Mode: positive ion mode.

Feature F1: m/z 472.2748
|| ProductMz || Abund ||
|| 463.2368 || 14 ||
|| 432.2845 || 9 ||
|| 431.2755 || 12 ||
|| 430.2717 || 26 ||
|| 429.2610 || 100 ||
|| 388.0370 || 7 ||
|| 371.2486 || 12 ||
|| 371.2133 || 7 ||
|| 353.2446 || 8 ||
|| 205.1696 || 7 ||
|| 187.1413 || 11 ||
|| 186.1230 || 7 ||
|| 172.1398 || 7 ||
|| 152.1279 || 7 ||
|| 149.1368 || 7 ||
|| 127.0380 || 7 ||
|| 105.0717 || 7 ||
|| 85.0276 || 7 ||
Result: Fragments with one fitting formula: 85.0276 C4H5O2+. Retention 327 s.

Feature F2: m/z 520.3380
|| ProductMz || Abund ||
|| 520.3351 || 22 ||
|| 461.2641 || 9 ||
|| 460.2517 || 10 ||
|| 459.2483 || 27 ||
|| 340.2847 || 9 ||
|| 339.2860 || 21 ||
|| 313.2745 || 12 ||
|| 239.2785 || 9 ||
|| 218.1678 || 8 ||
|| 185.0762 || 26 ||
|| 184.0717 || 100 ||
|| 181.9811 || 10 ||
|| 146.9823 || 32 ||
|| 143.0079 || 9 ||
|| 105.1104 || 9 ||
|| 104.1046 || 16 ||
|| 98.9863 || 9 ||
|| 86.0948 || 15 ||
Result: The ion is C26H51NO7P+. Retention 406 s.

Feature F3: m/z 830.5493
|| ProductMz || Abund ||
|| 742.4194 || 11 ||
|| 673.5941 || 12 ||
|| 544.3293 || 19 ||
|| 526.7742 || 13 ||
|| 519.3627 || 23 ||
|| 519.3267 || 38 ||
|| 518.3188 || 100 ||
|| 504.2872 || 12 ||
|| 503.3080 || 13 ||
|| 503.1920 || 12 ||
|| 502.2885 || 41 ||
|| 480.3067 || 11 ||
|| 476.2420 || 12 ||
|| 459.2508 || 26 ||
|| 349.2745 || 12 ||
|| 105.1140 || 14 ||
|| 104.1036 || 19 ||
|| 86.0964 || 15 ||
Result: Fragments with one fitting formula: 105.1140 C3H13N4+, 86.0964 C5H12N+. Retention 414 s.

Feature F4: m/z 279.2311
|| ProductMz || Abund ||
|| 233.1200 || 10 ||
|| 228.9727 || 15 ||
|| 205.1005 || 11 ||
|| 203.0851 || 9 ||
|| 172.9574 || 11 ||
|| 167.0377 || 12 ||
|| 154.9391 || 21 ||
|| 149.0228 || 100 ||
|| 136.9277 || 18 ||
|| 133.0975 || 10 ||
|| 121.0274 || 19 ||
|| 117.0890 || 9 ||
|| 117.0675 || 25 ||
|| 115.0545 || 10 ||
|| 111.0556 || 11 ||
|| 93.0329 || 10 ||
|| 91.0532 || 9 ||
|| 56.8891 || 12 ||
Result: No confident match or formula. Retention 447 s.

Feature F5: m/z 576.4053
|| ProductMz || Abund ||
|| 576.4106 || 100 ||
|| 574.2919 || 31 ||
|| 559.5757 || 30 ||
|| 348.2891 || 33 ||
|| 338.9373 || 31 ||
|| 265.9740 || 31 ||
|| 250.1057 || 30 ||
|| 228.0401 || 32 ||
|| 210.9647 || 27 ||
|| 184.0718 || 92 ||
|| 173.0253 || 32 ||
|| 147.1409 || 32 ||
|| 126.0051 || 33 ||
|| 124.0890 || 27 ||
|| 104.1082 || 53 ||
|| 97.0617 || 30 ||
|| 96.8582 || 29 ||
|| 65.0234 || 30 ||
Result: Tentative composition C30H59NO7P+. A better scan would help confirm this. Retention 470 s.

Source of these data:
Organism or sample type: Mus musculus
MS platform: maXis
Genotype: specific pathogen free
Method: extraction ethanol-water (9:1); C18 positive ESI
Sex: female
Health: healthy
Extract: ethanol-water (9:1)
Project: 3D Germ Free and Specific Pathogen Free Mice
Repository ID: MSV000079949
